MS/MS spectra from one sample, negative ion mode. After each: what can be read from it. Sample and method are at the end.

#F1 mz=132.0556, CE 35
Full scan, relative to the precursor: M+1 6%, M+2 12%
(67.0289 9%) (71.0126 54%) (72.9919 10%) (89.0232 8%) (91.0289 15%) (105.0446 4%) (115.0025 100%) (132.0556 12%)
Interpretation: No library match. Formula: undetermined. Low-mass fragments fit 91.0289 C5H3N2-. Retention time: 13.6 min.

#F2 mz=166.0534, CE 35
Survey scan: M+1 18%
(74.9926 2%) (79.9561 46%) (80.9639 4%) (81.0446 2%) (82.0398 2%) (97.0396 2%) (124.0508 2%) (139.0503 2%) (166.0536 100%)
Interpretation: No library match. Formula: undetermined. Retention time: 13.7 min.

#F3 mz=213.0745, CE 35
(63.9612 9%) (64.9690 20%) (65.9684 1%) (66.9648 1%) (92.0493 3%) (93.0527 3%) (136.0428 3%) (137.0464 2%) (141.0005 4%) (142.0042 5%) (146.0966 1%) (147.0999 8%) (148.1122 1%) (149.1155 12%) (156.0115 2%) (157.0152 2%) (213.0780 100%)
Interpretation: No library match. Formula: undetermined. Low-mass fragments fit 92.0493 C6H6N-. The spectrum may be mixed. Retention time: 13.8 min.

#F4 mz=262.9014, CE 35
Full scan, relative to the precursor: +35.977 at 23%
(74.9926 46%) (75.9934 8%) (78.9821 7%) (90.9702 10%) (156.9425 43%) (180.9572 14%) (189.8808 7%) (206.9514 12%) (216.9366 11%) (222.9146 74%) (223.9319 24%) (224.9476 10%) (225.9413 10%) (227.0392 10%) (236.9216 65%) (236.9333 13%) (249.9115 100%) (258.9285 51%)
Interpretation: Likely inorganic or metal-containing ion. Retention time: 13.9 min.

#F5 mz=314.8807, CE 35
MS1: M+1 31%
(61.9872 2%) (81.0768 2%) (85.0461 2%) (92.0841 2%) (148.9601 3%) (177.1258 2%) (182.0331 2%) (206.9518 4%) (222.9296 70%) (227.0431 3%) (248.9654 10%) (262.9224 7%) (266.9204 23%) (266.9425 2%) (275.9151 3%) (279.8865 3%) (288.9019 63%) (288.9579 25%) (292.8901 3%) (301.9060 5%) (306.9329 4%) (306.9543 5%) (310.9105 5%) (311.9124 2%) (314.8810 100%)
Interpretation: Likely inorganic or metal-containing ion. Retention time: 13.9 min.

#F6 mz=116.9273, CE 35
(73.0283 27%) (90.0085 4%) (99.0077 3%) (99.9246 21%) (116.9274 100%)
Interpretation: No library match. Formula: undetermined. Retention time: 13.9 min.

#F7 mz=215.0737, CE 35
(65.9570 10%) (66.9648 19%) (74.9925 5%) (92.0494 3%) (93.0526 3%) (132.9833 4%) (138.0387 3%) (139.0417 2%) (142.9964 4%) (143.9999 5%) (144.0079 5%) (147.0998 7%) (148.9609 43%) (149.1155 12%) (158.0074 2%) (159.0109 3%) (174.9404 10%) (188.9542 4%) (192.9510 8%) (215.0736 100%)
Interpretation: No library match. Formula: undetermined. Retention time: 13.8 min.

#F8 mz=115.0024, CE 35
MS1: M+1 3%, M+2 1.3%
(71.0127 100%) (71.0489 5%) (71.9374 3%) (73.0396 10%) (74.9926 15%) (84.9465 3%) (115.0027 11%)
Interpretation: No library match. Formula: undetermined. Losses from the precursor: CO2 to 71.0127. Low-mass fragments fit 71.0127 C3H3O2-. Retention time: 13.4 min.

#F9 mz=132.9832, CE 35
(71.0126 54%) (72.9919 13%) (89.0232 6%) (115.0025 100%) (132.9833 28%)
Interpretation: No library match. Formula: undetermined. Low-mass fragments fit 72.9919 C2HO3-, 71.0126 C3H3O2-. The spectrum may be mixed. Retention time: 13.5 min.

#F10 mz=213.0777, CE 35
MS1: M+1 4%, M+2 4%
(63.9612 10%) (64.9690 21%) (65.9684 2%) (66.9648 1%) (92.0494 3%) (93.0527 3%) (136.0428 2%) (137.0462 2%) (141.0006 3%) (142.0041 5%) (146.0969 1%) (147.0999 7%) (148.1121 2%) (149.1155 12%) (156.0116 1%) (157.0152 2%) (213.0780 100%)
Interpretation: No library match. Formula: undetermined. Low-mass fragments fit 148.1121 C10H14N-, 92.0494 C6H6N-. Retention time: 13.5 min.

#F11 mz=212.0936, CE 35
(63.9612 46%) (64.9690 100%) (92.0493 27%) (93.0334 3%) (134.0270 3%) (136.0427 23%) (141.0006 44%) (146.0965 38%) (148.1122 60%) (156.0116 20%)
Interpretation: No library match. Formula: undetermined. Low-mass fragments fit 148.1122 C10H14N-, 146.0965 C10H12N-, 92.0493 C6H6N-. The spectrum may be mixed. Retention time: 13.6 min.

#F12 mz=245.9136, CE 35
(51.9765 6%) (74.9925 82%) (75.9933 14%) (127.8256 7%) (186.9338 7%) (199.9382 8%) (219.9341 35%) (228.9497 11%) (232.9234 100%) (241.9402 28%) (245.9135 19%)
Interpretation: Likely inorganic or metal-containing ion. Retention time: 13.5 min.

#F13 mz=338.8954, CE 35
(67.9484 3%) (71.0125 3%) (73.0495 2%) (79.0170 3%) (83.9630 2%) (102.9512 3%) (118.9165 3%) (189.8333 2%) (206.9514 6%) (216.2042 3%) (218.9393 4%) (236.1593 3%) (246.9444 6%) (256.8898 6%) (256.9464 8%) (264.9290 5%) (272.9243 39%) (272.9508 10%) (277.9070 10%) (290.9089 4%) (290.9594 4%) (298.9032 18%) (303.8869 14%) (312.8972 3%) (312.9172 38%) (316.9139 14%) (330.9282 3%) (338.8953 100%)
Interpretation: Likely inorganic or metal-containing ion. Retention time: 13.7 min.

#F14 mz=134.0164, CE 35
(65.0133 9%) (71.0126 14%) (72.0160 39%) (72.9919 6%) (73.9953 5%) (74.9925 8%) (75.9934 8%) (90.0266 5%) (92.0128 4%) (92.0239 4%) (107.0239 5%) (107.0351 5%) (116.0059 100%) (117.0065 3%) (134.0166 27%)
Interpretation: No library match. Formula: undetermined. Losses from the precursor: H2O to 116.0059. The spectrum may be mixed. Retention time: 13.5 min.

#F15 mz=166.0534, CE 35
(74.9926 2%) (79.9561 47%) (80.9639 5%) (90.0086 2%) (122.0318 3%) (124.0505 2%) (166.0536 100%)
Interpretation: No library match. Candidate ion formulas, none certain: C5H12NO3S-, score 0.47. Retention time: 13.4 min.

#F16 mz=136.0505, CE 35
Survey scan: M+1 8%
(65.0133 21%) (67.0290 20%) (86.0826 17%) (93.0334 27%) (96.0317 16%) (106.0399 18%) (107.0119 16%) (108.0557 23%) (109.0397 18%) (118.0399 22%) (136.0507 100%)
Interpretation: Tentative composition C6H6N3O-. A better scan would help confirm this. Retention time: 13.6 min.
Annotated peaks: m/z 65.0133 C3HN2- (loss of C3H5NO) | m/z 67.0290 C3H3N2- (loss of C3H3NO) | m/z 96.0317 C4H4N2O-• | m/z 106.0399 C5H4N3- (loss of CH2O) | m/z 107.0119 C4HN3O-• | m/z 108.0557 C5H6N3- (loss of CO) | m/z 109.0397 C5H5N2O- (loss of HCN) | m/z 118.0399 C6H4N3- (loss of H2O) | m/z 136.0507 precursor

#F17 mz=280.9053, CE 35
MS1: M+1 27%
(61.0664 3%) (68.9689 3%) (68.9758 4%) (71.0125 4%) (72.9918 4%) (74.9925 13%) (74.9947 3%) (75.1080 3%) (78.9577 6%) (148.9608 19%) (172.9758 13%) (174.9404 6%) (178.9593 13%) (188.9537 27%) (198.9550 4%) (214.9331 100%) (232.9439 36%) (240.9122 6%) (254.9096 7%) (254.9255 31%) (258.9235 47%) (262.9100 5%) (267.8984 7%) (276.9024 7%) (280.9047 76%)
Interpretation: Likely inorganic or metal-containing ion. Retention time: 13.6 min.

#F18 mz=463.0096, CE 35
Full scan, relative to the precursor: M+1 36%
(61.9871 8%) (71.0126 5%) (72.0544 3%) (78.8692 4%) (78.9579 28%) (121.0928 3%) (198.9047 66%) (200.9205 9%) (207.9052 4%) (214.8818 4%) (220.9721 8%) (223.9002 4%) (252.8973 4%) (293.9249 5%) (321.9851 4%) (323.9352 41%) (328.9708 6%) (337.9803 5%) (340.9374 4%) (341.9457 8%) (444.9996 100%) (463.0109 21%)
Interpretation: Likely inorganic or metal-containing ion. Retention time: 13.5 min.

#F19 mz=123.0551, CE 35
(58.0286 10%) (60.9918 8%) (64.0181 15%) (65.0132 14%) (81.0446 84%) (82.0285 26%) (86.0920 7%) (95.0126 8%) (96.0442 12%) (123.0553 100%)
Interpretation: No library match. Formula: undetermined. Losses from the precursor: HCN to 96.0442, C2H2O to 81.0446. Low-mass fragments fit 82.0285 C4H4NO-, 81.0446 C4H5N2-, 64.0181 C4H2N-. Retention time: 13.8 min.

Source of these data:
Mass spectrometer: Q Exactive
This injection: material: standard mix of compounds in water; method: HILIC negative mode DDA; run type: standard; sample source: Standards; chromatography: HILIC; SeQuant ZIC- pHILIC (150 x 2.1mm,5um)
Data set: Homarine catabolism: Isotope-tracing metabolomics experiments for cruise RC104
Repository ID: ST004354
